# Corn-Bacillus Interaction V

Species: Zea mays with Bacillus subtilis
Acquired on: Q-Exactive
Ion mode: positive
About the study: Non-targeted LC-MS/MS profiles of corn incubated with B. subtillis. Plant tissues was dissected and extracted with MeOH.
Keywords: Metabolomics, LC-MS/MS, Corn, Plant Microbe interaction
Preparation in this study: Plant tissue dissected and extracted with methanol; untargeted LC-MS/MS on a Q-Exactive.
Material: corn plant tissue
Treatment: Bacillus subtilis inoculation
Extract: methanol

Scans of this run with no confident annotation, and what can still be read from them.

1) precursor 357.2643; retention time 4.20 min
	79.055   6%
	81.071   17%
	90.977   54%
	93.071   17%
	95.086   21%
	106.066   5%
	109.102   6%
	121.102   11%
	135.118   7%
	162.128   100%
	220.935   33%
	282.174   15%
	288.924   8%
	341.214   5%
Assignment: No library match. No formula scored well. By mass alone: 162.128 C11H16N+, 121.102 C9H13+, 95.086 C7H11+, 93.071 C7H9+, 81.071 C6H9+.

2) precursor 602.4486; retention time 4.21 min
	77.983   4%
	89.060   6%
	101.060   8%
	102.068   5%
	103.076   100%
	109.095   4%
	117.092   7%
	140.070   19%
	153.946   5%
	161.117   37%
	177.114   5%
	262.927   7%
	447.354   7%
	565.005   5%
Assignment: C29H64NO11+; most likely C29H60O11 as [M+NH4]+. No structure assigned.

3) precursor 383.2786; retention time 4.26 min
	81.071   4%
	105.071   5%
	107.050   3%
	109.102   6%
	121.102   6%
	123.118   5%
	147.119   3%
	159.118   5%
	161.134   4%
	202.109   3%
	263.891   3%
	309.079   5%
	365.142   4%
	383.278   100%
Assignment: Composition C20H40NaO5+; not identified further. Another ion of the same compound would help confirm this.

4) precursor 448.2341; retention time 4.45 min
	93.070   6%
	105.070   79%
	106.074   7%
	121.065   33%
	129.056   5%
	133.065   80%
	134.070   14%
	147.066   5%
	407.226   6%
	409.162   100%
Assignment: C24H34NO7+; most likely C24H30O7 as [M+NH4]+. No structure assigned. A better scan would help confirm this.

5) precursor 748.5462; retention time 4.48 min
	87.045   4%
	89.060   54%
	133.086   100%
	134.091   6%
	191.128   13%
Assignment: Ion formula probably C36H78NO14+.

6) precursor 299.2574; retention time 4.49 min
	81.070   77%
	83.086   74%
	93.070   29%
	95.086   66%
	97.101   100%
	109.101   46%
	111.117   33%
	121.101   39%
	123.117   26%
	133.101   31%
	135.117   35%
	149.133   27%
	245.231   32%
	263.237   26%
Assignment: C18H35O3+; most likely C18H34O3 as [M+H]+. No structure assigned.
Candidates for C18H34O3 [M+H]+, with the chance of each: FA 18:1+1O, CCCCCCCCC1OC1CCCCCCCC(=O)O 0.15; 10-Oxooctadecanoic acid, CCCCCCCCC(=O)CCCCCCCCC(=O)O 0.05; 12-Oxooctadecanoic acid, CCCCCCC(=O)CCCCCCCCCCC(=O)O 0.04; something else 0.76

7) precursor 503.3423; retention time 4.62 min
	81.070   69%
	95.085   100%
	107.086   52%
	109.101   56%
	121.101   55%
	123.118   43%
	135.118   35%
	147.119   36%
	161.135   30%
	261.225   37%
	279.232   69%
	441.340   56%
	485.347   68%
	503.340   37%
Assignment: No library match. No formula scored well. By mass alone: 121.101 C9H13+, 109.101 C8H13+, 107.086 C8H11+, 95.085 C7H11+, 81.070 C6H9+.

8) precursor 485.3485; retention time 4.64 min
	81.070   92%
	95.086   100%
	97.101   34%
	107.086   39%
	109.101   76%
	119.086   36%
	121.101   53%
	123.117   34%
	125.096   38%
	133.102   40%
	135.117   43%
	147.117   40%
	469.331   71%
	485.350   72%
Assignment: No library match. No formula scored well. By mass alone: 135.117 C10H15+, 121.101 C9H13+, 109.101 C8H13+, 95.086 C7H11+, 81.070 C6H9+.
